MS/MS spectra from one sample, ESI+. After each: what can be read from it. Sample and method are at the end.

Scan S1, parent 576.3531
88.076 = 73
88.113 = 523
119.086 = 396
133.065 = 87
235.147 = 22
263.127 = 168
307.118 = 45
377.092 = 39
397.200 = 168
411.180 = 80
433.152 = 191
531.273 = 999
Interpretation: Low-mass fragments fit 119.086 C9H11+, 88.113 C5H14N+, 88.076 C4H10NO+. Retention 122 s.

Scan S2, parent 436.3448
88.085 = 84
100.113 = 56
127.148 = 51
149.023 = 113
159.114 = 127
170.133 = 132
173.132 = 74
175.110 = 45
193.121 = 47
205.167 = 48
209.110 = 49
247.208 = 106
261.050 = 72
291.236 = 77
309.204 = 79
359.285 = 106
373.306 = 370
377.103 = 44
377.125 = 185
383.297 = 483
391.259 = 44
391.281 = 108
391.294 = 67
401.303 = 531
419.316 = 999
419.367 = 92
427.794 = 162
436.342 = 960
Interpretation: Tentative composition C26H46NO4+. This scan alone may not settle the call. Estimated probability 0.78. Retention 69 s.

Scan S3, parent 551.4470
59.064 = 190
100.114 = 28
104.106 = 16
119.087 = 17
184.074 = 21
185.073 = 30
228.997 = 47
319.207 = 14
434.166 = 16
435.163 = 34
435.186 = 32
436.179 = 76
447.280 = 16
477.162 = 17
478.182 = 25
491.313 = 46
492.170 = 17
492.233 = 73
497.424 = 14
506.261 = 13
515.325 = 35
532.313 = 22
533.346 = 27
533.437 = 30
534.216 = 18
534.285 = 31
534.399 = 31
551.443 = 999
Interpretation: Mass differences fit H2O to 533.437. Low-mass fragments fit 104.106 C5H14NO+. Retention 115 s.

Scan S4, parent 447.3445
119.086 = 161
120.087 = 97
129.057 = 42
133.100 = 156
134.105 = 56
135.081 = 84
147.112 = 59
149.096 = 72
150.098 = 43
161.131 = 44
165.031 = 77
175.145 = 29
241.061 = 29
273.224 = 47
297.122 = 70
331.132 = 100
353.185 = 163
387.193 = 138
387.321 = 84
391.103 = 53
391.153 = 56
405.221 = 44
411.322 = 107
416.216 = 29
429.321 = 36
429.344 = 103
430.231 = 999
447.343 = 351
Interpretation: Mass differences fit 2 H2O to 411.322. Tentative composition C28H47O4+. This scan alone may not settle the call. Retention 46 s.

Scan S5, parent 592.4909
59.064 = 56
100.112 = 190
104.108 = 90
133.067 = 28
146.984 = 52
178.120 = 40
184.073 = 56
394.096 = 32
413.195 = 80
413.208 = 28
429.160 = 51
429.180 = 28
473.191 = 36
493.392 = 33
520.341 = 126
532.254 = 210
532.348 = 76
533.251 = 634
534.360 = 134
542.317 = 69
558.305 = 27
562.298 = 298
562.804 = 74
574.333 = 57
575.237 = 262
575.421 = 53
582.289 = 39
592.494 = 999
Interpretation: Low-mass fragments fit 104.108 C5H14NO+, 100.112 C6H14N+. Retention 74 s.

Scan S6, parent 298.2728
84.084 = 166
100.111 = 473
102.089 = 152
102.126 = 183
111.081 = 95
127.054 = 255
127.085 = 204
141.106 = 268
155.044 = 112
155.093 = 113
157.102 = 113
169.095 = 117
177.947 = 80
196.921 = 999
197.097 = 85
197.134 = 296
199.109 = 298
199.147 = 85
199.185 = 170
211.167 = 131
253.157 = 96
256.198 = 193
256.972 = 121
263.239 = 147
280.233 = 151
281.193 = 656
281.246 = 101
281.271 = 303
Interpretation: Mass differences fit NH3 to 281.246. Retention 114 s.

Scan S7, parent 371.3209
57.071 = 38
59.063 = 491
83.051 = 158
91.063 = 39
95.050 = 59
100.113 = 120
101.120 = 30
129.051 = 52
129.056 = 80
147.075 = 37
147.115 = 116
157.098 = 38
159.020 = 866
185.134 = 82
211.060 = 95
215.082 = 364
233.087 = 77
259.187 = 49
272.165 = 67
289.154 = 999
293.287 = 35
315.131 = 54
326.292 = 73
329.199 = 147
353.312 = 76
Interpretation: Low-mass fragments fit 100.113 C6H14N+, 95.050 C6H7O+, 83.051 C5H7O+. Retention 68 s.

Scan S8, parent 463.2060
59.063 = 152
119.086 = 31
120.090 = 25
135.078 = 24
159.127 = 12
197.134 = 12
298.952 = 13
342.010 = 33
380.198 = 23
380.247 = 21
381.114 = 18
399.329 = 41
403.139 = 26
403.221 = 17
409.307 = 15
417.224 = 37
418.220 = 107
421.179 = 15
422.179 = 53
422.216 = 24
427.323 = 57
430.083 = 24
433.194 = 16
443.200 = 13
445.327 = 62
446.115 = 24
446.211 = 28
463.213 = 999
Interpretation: Mass differences fit CH2O to 433.194. Low-mass fragments fit 119.086 C9H11+. Retention 54 s.

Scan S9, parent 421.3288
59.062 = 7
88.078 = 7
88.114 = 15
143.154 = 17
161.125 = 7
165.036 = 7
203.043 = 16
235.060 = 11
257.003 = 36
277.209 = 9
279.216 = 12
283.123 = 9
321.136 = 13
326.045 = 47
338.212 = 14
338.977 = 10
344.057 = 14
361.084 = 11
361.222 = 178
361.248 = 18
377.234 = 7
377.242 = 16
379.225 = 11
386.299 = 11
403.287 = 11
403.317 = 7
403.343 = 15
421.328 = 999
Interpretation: Tentative composition C24H46NaO4+. Another ion of the same compound would help confirm this. Retention 135 s.

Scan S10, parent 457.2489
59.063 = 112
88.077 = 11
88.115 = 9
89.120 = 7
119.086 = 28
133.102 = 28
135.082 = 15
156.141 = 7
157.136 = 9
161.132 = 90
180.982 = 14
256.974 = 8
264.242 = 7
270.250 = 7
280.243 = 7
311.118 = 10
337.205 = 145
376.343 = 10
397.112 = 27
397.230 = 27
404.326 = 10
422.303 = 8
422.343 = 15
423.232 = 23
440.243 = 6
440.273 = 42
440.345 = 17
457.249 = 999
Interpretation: Mass differences fit C2H4O2 to 397.230. Low-mass fragments fit 161.132 C12H17+, 133.102 C10H13+, 119.086 C9H11+, 88.077 C4H10NO+. Retention 58 s.

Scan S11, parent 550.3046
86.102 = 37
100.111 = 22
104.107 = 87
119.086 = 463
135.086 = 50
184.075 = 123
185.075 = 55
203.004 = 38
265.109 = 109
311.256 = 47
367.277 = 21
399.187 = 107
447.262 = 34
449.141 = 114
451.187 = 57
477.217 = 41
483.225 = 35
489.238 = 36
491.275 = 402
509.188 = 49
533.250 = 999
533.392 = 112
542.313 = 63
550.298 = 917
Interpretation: Low-mass fragments fit 119.086 C9H11+, 104.107 C5H14NO+. Retention 79 s.

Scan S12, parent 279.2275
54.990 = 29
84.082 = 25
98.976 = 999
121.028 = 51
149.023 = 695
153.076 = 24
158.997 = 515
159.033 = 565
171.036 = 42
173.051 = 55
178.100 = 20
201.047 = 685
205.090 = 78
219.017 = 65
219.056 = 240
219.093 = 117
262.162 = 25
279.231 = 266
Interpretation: Tentative composition C16H32NaO2+. Another ion of the same compound would help confirm this. Much of the strong signal is not assigned to this ion. Retention 134 s.

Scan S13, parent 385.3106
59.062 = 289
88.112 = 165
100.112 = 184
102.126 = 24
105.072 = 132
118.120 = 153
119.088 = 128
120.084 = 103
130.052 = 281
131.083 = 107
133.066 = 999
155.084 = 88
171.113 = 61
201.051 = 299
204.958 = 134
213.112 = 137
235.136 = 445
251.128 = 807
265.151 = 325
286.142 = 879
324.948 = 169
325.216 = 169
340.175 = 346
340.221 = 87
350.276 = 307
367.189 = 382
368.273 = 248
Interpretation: Mass differences fit H2O + NH3 to 350.276. Low-mass fragments fit 100.112 C6H14N+, 88.112 C5H14N+. Retention 61 s.

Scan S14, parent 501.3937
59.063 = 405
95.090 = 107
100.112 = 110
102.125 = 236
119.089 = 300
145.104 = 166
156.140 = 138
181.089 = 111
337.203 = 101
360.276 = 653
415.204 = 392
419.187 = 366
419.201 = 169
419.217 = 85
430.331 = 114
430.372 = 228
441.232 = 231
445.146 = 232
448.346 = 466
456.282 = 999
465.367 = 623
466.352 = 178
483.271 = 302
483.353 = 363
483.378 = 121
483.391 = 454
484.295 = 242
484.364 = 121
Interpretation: Low-mass fragments fit 156.140 C9H18NO+, 100.112 C6H14N+. Retention 64 s.

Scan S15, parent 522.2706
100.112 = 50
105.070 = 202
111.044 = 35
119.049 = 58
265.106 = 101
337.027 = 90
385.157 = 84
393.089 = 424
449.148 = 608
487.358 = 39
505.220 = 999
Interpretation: Low-mass fragments fit 105.070 C8H9+, 100.112 C6H14N+. Retention 61 s.

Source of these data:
Species: Homo sapiens
This injection: clinical group: healthy control; method: reversed-phase LC-MS, positive mode, QTOF; material: plasma; treatment: rest
Title: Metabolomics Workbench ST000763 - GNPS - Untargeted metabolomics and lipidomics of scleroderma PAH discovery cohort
